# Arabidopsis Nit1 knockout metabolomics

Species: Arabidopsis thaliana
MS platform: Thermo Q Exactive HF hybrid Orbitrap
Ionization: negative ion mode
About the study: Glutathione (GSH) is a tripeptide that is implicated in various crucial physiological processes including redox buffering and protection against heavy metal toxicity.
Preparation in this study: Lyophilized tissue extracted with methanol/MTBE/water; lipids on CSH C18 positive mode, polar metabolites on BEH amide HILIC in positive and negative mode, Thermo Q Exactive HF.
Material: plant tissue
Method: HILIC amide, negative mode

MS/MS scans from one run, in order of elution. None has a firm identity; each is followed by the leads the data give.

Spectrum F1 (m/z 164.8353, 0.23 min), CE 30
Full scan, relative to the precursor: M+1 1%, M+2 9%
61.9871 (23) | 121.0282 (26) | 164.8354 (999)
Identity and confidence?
Likely inorganic or metal-containing ion. This scan alone may not settle the call.

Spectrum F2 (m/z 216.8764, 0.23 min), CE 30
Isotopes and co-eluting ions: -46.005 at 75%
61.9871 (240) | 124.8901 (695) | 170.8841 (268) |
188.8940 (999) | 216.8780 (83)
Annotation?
Likely inorganic or metal-containing ion.

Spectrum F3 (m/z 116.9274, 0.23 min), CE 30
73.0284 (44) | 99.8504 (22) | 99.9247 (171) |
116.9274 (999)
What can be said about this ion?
Likely inorganic or metal-containing ion.

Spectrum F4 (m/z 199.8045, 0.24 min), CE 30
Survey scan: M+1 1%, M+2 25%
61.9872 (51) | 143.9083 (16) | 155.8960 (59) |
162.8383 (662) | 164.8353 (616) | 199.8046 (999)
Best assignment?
Likely inorganic or metal-containing ion. This scan alone may not settle the call.

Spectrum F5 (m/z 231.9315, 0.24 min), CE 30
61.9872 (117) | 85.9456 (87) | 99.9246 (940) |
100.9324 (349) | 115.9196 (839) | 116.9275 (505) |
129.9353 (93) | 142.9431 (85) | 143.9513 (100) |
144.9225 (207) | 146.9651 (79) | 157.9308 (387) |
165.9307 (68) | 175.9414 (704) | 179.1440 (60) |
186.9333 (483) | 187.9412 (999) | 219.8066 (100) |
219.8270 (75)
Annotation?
Likely inorganic or metal-containing ion.

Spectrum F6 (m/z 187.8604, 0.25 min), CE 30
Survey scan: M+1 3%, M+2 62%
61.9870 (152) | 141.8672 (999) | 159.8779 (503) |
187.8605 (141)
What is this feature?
Likely inorganic or metal-containing ion.

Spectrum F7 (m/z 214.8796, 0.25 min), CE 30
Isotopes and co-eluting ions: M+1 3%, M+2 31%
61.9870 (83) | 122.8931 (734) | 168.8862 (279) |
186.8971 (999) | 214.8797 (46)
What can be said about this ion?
Likely inorganic or metal-containing ion.

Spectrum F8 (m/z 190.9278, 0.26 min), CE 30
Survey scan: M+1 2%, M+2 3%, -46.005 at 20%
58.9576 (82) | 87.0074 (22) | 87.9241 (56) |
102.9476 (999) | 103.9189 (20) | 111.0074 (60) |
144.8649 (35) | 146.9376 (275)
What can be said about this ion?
Likely inorganic or metal-containing ion.
